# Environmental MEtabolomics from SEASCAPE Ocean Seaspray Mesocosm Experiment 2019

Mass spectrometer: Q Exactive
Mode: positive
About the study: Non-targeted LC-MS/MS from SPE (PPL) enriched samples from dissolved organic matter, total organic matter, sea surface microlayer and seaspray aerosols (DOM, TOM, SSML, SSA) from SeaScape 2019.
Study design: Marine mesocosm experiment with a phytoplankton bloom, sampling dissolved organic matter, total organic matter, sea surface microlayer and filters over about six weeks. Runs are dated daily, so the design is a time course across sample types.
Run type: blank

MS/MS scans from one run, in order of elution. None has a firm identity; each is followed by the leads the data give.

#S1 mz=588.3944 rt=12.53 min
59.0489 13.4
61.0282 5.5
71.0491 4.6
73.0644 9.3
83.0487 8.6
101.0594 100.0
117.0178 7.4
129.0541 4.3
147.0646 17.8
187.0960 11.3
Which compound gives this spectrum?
Likely formula C27H54O12 ([M+NH4]+, ion C27H58NO12+). Confidence 0.86.
Annotated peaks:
  59.0489 C3H7O+
  61.0282 C2H5O2+
  71.0491 C4H7O+
  73.0644 C4H9O+
  83.0487 C5H7O+
  101.0594 C5H9O2+
  117.0178 C4H5O4+
  129.0541 C6H9O3+
  147.0646 C6H11O4+
  187.0960 C9H15O4+

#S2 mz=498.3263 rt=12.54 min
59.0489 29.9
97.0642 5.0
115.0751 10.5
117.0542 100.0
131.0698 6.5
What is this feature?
Tentative composition C23H48NO10+. Confidence 0.66.
Annotated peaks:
  59.0489 C3H7O+
  97.0642 C6H9O+
  115.0751 C6H11O2+
  117.0542 C5H9O3+
  131.0698 C6H11O3+

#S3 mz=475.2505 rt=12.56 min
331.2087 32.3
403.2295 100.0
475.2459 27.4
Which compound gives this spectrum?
Likely formula C21H40O10 ([M+Na]+, ion C21H40NaO10+). A better scan would help confirm this. Confidence 0.78.
Annotated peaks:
  331.2087 C15H32NaO6+
  403.2295 C18H36NaO8+ loss of C3H4O2
  475.2459 C21H40NaO10+ precursor

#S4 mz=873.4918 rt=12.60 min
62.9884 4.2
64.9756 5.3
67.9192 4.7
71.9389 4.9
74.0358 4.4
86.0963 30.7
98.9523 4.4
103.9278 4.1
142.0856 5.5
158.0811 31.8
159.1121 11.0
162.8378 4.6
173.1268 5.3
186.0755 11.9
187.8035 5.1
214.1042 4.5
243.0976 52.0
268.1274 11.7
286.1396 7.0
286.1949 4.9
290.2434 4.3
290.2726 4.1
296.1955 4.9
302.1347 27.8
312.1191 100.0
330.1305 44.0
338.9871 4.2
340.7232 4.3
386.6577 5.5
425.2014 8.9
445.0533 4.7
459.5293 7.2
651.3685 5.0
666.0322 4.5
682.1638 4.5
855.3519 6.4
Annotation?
Tentative composition C39H69N8O14+. Confidence 0.56.
Annotated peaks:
  86.0963 C5H12N+
  142.0856 C7H12NO2+
  158.0811 C7H12NO3+
  159.1121 C7H15N2O2+
  186.0755 C8H12NO4+
  268.1274 C10H16N6O3+•
  290.2434 C14H32N3O3+
  296.1955 C15H26N3O3+
  330.1305 C14H16N7O3+

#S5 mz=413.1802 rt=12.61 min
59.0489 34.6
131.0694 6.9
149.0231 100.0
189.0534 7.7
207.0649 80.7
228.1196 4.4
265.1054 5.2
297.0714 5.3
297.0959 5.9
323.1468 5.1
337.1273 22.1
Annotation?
Likely formula C20H28O9 ([M+H]+, ion C20H29O9+). Confidence 0.85.
Annotated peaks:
  59.0489 C3H7O+
  131.0694 C6H11O3+
  149.0231 C8H5O3+
  189.0534 C11H9O3+
  207.0649 C11H11O4+
  297.0959 C14H17O7+
  337.1273 C17H21O7+ loss of C3H8O2

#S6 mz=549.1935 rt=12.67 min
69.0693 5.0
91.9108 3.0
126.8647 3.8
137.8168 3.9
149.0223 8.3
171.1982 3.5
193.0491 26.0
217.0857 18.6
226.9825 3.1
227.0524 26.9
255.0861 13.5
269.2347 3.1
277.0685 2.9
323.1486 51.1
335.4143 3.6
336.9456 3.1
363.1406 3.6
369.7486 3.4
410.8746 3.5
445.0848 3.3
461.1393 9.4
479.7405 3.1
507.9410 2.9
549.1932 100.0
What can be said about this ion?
Likely formula C25H34O12 ([M+Na]+, ion C25H34NaO12+). Confidence 0.88.
Annotated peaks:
  69.0693 C5H9+
  149.0223 C8H5O3+
  193.0491 C10H9O4+
  217.0857 C13H13O3+
  227.0524 C8H12NaO6+
  255.0861 C12H15O6+
  277.0685 C12H14NaO6+
  323.1486 C17H23O6+
  363.1406 C17H24NaO7+
  461.1393 C21H26NaO10+ loss of C4H8O2
  549.1932 C25H34NaO12+ precursor

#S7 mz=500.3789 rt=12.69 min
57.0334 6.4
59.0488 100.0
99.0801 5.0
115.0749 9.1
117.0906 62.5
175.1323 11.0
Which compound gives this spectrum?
[M+NH4]+ of C24H50O9, probably PPG (8), CC(O)COC(C)COC(C)COC(C)COC(C)COC(C)COC(C)COC(C)CO. Confidence 0.70.
Possible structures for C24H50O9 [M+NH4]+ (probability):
  PPG (8), CC(O)COC(C)COC(C)COC(C)COC(C)COC(C)COC(C)COC(C)CO: 0.70
  CC(O)COC(C)COC(C)COC(C)COCC(C)OCC(C)OCC(C)OCC(C)O: 0.06
  something else: 0.24
Annotated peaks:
  57.0334 C3H5O+
  59.0488 C3H7O+
  99.0801 C6H11O+
  115.0749 C6H11O2+
  117.0906 C6H13O2+
  175.1323 C9H19O3+

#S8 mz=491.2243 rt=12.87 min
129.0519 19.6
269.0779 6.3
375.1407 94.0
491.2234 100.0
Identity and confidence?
Tentative composition C24H36NaO9+. Confidence 0.89.
Annotated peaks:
  129.0519 C4H10NaO3+
  269.0779 C14H14NaO4+
  375.1407 C18H24NaO7+
  491.2234 C24H36NaO9+ precursor

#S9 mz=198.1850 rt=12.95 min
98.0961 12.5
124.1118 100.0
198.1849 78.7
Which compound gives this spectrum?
Likely formula C12H23NO ([M+H]+, ion C12H24NO+). Confidence 0.87.
Possible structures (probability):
  C[N+]12CCCCC1C(CCO)CCC2 as [M]+: 0.07
  CCN1OC(C)(C)C2CCC(C)CC21 as [M+H]+: 0.04
  something else: 0.89
Annotated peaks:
  98.0961 C6H12N+
  124.1118 C8H14N+ loss of C4H10O
  198.1849 C12H24NO+ precursor

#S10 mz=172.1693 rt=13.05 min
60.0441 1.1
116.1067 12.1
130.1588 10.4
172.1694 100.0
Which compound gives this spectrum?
[M+H]+ of C10H21NO, probably N,N-Dibutylacetamide, CCCCN(CCCC)C(C)=O. Confidence 0.71.
Possible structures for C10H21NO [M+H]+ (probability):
  N,N-Dibutylacetamide, CCCCN(CCCC)C(C)=O: 0.71
  something else: 0.29
Annotated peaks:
  60.0441 C2H6NO+
  116.1067 C6H14NO+ loss of C4H8
  130.1588 C8H20N+ loss of C2H2O
  172.1694 C10H22NO+ precursor

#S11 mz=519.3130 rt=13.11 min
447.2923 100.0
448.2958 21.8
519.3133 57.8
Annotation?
Likely formula C24H48O10 ([M+Na]+, ion C24H48NaO10+). Confidence 0.85.
Possible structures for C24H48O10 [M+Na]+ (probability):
  CC(O)COC(C)COC(C)COC(C)COC(C)COC(C)COC(C)COCCC(=O)O: 0.22
  CC(O)COC(C)COC(C)COC(C)COC(C)COC(C)COC(C)COC(C)C(=O)O (in silico): 0.04
  CCCCCCCOCCOCCOCCOCCOCCOCCOCCOCCC(=O)O: 0.03
  CC(CO)OCC(C)OCC(C)OCC(C)OCC(C)OCC(C)OCC(C)OCCC(=O)O (in silico): 0.03
  something else: 0.68
Annotated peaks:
  447.2923 C21H44NaO8+ loss of C3H4O2
  519.3133 C24H48NaO10+ precursor

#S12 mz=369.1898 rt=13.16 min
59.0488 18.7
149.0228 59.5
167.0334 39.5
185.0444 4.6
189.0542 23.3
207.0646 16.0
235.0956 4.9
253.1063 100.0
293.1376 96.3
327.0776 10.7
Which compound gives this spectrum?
Likely formula C19H28O7 ([M+H]+, ion C19H29O7+). Confidence 0.75.
Annotated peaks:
  59.0488 C3H7O+
  149.0228 C8H5O3+
  167.0334 C8H7O4+
  185.0444 C8H9O5+
  189.0542 C11H9O3+
  207.0646 C11H11O4+
  235.0956 C13H15O4+
  253.1063 C13H17O5+
  293.1376 C16H21O5+ loss of C3H8O2

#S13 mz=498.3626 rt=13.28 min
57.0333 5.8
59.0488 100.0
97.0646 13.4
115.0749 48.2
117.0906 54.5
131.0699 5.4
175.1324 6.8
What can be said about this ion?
Likely formula C24H48O9 ([M+NH4]+, ion C24H52NO9+). Confidence 0.88.
Annotated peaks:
  57.0333 C3H5O+
  59.0488 C3H7O+
  97.0646 C6H9O+
  115.0749 C6H11O2+
  117.0906 C6H13O2+
  131.0699 C6H11O3+
  175.1324 C9H19O3+

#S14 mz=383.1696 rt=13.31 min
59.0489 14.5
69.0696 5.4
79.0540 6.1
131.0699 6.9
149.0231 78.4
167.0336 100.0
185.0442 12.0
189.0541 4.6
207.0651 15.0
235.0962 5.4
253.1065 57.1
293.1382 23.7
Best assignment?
Likely formula C19H26O8 ([M+H]+, ion C19H27O8+). Likely class: Benzene and substituted derivatives. Confidence 0.75.
Annotated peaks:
  59.0489 C3H7O+
  69.0696 C5H9+
  79.0540 C6H7+
  131.0699 C6H11O3+
  149.0231 C8H5O3+
  167.0336 C8H7O4+
  185.0442 C8H9O5+
  189.0541 C11H9O3+
  207.0651 C11H11O4+
  235.0962 C13H15O4+
  253.1065 C13H17O5+
  293.1382 C16H21O5+ loss of C3H6O3

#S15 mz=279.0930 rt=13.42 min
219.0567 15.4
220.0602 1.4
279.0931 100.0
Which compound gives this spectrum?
Tentative composition C18H16OP+. A better scan would help confirm this.

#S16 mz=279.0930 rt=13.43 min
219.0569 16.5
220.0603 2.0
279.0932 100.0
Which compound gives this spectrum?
Tentative composition C18H16OP+. A better scan would help confirm this.
